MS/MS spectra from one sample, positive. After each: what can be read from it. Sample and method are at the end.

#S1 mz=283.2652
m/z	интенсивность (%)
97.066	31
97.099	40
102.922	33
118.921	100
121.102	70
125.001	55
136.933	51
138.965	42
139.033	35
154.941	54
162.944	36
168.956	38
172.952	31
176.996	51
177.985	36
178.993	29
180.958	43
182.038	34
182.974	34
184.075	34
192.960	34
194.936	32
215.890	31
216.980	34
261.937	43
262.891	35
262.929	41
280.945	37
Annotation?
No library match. No confident formula. RT = 6.9 min

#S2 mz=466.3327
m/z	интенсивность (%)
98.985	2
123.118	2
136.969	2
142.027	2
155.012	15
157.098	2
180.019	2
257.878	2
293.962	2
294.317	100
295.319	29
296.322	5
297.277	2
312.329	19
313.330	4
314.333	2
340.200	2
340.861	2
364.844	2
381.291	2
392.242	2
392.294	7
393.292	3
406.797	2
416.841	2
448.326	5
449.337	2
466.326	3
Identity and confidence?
Tentatively the lipid LPE O-18:1 (C23H48NO6P, [M+H]+). A better scan would help confirm this. RT = 7.0 min.
Annotated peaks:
  155.012 C3H8O5P+
  294.317 C20H40N+
  312.329 C20H42NO+
  392.294 C20H43NO4P+ loss of C3H6O2

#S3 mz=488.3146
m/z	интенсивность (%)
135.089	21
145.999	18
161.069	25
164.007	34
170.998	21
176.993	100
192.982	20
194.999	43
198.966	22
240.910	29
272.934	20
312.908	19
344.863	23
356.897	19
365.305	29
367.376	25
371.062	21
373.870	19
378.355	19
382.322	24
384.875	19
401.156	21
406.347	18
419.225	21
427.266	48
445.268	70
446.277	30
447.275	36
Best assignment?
Tentatively the lipid LPE O-18:1 (C23H48NO6P, [M+Na]+). RT = 7.0 min

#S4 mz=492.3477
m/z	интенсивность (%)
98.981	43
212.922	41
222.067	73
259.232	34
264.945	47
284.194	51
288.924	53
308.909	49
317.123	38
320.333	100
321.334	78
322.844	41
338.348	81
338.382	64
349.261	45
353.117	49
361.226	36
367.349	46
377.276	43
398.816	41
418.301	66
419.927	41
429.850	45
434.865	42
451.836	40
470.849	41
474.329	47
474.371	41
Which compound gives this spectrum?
Tentative composition C25H51NO6P+. A better scan would help confirm this. Some main peaks are unassigned, so the spectrum may be mixed. RT = 7.1 min

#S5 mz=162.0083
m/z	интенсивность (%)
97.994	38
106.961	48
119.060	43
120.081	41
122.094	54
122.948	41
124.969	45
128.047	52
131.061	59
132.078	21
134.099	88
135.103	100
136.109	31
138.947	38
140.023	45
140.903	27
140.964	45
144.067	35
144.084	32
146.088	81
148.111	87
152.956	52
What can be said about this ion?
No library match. No confident formula. RT = 7.2 min

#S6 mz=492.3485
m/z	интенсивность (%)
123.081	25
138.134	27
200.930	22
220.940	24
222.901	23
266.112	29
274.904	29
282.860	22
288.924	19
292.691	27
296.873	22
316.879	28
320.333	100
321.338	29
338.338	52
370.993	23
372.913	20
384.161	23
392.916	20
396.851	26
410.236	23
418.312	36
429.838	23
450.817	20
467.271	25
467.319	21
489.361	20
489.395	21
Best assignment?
Tentative composition C25H51NO6P+. Some main peaks are unassigned, so the spectrum may be mixed. RT = 7.2 min

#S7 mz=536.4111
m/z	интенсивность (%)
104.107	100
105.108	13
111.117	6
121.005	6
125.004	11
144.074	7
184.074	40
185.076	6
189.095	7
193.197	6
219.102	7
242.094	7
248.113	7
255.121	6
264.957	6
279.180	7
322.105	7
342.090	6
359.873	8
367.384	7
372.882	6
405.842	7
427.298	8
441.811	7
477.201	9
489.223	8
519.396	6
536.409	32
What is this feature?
C28H59NO6P+; most likely C28H58NO6P as [M+H]+. No structure assigned. Class: Glycerophospholipids. RT = 7.2 min.
Annotated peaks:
  104.107 C5H14NO+
  111.117 C8H15+
  121.005 C3H6O3P+
  184.074 C5H15NO4P+
  219.102 C13H15O3+
  536.409 C28H59NO6P+ (precursor)

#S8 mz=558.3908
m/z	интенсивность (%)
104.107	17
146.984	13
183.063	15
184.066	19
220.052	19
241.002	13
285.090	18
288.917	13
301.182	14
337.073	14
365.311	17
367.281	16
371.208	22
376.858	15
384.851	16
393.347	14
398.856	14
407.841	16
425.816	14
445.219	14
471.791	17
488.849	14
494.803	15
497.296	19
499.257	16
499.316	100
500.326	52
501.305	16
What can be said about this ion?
Tentative composition C28H58NNaO6P+. A better scan would help confirm this. RT = 7.2 min

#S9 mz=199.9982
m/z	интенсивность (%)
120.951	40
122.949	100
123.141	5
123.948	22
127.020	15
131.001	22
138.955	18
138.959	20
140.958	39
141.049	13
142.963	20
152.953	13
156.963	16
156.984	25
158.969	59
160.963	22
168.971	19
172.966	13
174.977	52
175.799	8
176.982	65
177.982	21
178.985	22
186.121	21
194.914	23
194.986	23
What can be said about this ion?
Likely inorganic or metal-containing ion. RT = 7.3 min

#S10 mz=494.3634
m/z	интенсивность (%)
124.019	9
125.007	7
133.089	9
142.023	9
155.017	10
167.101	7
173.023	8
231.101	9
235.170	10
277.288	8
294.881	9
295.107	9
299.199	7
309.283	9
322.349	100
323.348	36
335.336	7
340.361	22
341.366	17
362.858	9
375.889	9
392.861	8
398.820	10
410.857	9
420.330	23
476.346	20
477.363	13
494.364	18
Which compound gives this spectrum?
Tentatively the lipid LPE O-20:1 (C25H52NO6P, [M+H]+). RT = 7.6 min.
Annotated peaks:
  231.101 C7H20O6P+
  235.170 C15H23O2+
  299.199 C13H32O5P+
  322.349 C22H44N+
  494.364 C25H53NO6P+ (precursor)

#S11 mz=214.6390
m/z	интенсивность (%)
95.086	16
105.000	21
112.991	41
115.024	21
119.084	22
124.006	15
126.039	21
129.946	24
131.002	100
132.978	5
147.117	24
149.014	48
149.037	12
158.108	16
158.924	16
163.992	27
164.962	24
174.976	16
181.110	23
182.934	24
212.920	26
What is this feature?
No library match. No confident formula. RT = 7.7 min

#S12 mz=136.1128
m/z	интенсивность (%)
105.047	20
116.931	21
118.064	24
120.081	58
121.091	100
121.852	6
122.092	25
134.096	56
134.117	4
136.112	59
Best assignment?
The ion is C9H14N+. A better scan would help confirm this. Some main peaks are unassigned, so the spectrum may be mixed. RT = 7.7 min

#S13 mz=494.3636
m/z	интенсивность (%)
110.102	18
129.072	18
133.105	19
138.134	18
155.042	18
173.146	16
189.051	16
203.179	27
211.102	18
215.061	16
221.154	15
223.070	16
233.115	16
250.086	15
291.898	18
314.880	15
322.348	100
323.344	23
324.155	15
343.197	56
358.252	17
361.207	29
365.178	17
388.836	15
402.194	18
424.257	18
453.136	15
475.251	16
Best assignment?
Tentative composition C25H53NO6P+. A better scan would help confirm this. Some main peaks are unassigned, so the spectrum may be mixed. RT = 7.7 min

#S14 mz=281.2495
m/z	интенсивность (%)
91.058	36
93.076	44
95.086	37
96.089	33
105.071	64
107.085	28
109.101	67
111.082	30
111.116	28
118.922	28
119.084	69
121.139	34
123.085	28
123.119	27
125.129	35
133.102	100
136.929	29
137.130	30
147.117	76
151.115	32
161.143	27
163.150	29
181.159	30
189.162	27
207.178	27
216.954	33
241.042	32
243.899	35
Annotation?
The ion is C18H33O2+. Some main peaks are unassigned, so the spectrum may be mixed. RT = 7.8 min

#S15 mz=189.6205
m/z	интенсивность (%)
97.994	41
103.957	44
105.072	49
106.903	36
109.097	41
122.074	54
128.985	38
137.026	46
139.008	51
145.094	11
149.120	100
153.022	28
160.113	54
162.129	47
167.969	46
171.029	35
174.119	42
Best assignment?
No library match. No confident formula. RT = 7.9 min

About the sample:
Organism: Homo sapiens
Acquired on: maXis
Preparation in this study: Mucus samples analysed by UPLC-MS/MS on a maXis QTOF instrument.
Study design: Mucus samples from cystic fibrosis patients (paired lung and sinus), non-CF sinusitis patients and healthy controls were profiled by LC-MS/MS. The design allows comparing sample site (lung vs sinus) within patients.
Material: sinus mucus
Dataset: CF sinusitis samples
Accession: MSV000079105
